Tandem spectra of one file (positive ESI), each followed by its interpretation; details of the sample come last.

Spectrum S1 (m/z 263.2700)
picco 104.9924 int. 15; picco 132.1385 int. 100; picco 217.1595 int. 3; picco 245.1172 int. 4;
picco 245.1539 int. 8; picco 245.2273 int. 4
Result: Tentative composition C14H35N2O2+. Retention time: 11.0 min.

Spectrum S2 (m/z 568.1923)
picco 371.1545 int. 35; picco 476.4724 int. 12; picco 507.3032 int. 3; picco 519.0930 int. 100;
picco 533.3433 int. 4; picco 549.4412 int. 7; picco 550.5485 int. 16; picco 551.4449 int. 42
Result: Reads as siloxane background ion. This scan alone may not settle the call. Retention time: 11.2 min.

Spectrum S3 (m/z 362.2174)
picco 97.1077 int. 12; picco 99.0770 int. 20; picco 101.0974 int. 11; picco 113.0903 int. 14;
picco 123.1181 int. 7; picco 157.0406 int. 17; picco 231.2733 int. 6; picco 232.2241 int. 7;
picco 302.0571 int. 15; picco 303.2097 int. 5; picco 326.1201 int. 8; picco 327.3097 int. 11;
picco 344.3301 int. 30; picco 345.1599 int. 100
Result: Composition C17H32NO7+; not identified further. This scan alone may not settle the call. Retention time: 11.3 min.

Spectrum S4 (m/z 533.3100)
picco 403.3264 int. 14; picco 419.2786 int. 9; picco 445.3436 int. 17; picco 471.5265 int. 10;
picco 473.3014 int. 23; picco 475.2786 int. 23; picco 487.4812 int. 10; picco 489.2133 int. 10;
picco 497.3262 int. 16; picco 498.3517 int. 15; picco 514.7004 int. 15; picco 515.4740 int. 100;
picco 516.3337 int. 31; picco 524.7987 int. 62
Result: Tentative composition C30H45O8+. This scan alone may not settle the call. Retention time: 11.5 min.

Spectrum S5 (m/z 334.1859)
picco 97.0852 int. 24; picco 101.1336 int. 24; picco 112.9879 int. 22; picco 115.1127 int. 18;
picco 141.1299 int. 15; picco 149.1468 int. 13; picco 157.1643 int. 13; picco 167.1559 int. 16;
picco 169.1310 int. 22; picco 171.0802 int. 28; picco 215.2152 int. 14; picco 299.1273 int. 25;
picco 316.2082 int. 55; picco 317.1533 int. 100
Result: Composition C15H28NO7+; not identified further. This scan alone may not settle the call. Retention time: 11.6 min.

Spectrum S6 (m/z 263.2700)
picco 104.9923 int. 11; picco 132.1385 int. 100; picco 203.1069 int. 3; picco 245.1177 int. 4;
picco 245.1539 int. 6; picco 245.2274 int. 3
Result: Tentative composition C14H35N2O2+. Retention time: 11.6 min.

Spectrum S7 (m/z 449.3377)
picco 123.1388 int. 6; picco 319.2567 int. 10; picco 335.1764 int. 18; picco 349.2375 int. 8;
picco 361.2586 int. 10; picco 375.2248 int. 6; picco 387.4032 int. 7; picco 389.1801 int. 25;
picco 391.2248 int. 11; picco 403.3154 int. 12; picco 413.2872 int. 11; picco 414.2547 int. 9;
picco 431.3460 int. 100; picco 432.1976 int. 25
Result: Tentative composition C26H45N2O4+. This scan alone may not settle the call. Retention time: 11.7 min.

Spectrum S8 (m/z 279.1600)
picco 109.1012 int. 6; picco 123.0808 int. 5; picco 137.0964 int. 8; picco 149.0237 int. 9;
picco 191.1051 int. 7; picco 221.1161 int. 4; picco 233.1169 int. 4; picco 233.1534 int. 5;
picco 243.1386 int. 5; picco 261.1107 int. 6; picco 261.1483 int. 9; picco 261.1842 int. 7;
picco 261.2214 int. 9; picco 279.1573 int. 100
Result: Neutral losses: 2 H2O to 243.1386. Assigned ions: 261.1483 C16H21O3+, 149.0237 C8H5O3+, 137.0964 C9H13O+, 109.1012 C8H13+. Tentative composition C16H23O4+. Retention time: 11.7 min.

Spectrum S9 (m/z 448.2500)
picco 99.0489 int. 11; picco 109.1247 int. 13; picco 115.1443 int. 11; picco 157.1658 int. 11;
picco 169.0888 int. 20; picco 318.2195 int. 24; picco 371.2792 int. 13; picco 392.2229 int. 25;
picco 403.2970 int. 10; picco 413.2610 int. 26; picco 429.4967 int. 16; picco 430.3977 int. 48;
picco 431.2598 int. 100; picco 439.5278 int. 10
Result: Formula: undetermined. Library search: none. Retention time: 11.7 min.

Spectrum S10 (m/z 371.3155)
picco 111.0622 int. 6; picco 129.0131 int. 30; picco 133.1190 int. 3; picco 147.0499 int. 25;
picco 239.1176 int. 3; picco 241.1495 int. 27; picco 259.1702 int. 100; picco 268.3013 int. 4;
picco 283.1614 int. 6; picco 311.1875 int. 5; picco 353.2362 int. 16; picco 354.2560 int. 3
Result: Composition C22H43O4+; not identified further. This scan alone may not settle the call. Some main peaks are unassigned, so the spectrum may be mixed. Retention time: 11.8 min.

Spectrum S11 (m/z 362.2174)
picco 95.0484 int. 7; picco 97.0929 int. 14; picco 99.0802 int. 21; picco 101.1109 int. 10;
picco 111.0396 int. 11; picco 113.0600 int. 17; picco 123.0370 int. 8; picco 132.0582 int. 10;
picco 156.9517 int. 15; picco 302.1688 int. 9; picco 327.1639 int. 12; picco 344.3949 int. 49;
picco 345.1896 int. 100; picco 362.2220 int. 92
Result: C17H32NO7+; most likely C17H28O7 as [M+NH4]+. No structure assigned. This scan alone may not settle the call. Retention time: 11.9 min.

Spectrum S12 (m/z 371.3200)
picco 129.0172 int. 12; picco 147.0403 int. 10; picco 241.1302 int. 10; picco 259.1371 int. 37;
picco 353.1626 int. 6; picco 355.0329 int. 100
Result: Reads as siloxane background ion. This scan alone may not settle the call. Retention time: 11.9 min.

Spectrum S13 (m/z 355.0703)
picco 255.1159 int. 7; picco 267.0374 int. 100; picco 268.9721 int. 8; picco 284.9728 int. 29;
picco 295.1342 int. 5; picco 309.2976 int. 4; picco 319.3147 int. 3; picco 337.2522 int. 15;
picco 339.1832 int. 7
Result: Reads as siloxane background ion. This scan alone may not settle the call. Retention time: 12.0 min.

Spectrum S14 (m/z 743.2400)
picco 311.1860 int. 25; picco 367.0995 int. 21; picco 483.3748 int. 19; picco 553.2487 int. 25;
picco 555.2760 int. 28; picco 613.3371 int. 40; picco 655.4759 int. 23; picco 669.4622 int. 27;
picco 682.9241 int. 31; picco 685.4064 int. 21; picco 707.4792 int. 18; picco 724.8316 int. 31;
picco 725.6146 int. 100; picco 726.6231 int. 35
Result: Tentative composition C33H43O19+. This scan alone may not settle the call. Retention time: 12.1 min.

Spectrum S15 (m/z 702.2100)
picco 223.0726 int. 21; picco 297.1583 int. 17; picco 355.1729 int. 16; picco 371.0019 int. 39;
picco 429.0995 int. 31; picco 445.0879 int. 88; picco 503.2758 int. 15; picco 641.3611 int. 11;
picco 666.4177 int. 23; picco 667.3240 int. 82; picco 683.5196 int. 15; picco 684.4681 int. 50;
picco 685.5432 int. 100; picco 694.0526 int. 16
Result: Reads as siloxane background ion. This scan alone may not settle the call. Retention time: 12.2 min.

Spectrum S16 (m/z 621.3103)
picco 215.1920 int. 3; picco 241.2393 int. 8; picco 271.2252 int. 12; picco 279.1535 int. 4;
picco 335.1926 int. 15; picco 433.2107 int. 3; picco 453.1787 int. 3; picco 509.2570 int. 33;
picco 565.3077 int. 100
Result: Composition C33H51O7P2+; not identified further. This scan alone may not settle the call. Retention time: 12.3 min.

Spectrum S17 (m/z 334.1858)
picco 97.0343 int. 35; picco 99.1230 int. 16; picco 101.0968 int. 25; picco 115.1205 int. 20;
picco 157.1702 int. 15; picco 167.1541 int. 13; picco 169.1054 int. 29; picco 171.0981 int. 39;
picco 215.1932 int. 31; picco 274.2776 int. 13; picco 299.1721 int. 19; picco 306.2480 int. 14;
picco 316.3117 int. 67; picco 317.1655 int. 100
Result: Fragments with one fitting formula: 167.1541 C10H19N2+, 157.1702 C9H21N2+, 101.0968 C6H13O+. Formula: undetermined. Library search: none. Retention time: 12.4 min.

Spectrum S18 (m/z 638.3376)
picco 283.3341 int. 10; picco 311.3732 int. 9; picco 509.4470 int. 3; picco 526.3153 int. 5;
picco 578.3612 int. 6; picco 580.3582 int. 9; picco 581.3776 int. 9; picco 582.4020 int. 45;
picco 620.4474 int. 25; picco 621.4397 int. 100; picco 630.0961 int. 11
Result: Tentative composition C33H54NO7P2+. Another ion of the same compound would help confirm this. Some main peaks are unassigned, so the spectrum may be mixed. Retention time: 12.4 min.

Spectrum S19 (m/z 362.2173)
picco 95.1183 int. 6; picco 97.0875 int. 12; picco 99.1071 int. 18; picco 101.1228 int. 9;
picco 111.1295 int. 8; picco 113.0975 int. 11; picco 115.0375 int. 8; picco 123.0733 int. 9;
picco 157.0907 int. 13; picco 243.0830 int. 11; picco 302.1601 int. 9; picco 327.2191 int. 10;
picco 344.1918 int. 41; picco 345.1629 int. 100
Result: Composition C17H32NO7+; not identified further. This scan alone may not settle the call. Retention time: 12.9 min.

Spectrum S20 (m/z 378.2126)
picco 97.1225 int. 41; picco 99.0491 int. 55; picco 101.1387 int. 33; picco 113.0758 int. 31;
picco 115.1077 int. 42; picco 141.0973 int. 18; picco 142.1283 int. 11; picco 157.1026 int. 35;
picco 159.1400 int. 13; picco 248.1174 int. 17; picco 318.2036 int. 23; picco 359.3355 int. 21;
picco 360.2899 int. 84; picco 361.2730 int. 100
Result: Composition C17H32NO8+; not identified further. This scan alone may not settle the call. Retention time: 13.0 min.

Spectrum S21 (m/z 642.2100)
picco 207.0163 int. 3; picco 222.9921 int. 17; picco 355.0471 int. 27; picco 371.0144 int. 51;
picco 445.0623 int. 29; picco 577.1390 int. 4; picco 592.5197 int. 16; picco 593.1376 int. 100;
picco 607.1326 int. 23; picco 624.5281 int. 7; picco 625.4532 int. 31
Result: Reads as siloxane background ion. This scan alone may not settle the call. Retention time: 13.1 min.

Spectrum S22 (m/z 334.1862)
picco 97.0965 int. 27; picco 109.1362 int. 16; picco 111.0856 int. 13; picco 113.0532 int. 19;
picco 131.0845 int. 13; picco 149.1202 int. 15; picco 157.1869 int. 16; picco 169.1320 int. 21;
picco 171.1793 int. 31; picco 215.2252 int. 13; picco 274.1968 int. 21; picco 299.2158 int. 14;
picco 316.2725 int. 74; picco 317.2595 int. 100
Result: Composition C15H28NO7+; not identified further. This scan alone may not settle the call. Retention time: 13.2 min.

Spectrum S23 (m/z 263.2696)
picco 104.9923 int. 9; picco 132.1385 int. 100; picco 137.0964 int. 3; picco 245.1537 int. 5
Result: Tentative composition C14H35N2O2+. Retention time: 13.6 min.

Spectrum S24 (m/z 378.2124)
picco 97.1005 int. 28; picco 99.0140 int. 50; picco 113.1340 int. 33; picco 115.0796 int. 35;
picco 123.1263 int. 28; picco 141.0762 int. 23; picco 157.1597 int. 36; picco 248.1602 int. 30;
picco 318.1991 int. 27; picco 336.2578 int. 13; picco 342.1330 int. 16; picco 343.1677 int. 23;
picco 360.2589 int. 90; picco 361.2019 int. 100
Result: Tentative composition C17H32NO8+. This scan alone may not settle the call. Retention time: 13.7 min.

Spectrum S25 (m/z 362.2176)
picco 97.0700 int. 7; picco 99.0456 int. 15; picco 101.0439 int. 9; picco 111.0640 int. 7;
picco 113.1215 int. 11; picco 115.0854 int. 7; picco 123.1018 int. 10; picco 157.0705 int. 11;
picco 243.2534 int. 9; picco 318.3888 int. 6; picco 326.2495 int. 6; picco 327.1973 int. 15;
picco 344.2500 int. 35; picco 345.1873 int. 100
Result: Composition C17H32NO7+; not identified further. This scan alone may not settle the call. Retention time: 13.7 min.

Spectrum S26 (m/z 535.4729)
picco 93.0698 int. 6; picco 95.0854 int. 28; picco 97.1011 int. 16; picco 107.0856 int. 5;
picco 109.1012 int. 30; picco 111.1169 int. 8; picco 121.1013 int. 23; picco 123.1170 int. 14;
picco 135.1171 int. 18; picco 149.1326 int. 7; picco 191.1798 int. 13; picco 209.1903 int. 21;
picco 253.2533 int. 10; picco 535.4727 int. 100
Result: Fragments: 209.1903 C14H25O+, 135.1171 C10H15+, 121.1013 C9H13+, 109.1012 C8H13+, 97.1011 C7H13+, 95.0854 C7H11+. Tentative composition C34H63O4+. Retention time: 13.7 min.

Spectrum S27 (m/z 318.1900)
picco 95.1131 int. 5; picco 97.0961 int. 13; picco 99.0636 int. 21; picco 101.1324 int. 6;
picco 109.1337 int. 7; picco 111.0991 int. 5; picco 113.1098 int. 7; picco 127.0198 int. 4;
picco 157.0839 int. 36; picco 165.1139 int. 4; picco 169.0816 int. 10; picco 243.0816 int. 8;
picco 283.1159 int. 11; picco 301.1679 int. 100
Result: Composition C15H28NO6+; not identified further. This scan alone may not settle the call. Retention time: 13.7 min.

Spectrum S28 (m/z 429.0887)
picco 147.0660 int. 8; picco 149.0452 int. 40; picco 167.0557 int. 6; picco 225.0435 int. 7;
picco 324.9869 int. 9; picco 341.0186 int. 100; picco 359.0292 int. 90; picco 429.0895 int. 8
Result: Reads as siloxane background ion. Retention time: 13.8 min.

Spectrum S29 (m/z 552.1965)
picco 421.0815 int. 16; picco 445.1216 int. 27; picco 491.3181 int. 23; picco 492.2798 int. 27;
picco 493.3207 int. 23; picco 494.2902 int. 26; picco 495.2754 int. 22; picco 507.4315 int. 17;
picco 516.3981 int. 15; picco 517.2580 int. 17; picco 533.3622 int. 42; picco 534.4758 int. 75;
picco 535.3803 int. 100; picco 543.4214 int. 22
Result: Reads as siloxane background ion. This scan alone may not settle the call. Retention time: 13.8 min.

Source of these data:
Organism: Homo sapiens
Mass spectrometer: LTQ Velos ETD
Method: LC-MS/MS lipidomics, positive mode
Material: blood plasma
Data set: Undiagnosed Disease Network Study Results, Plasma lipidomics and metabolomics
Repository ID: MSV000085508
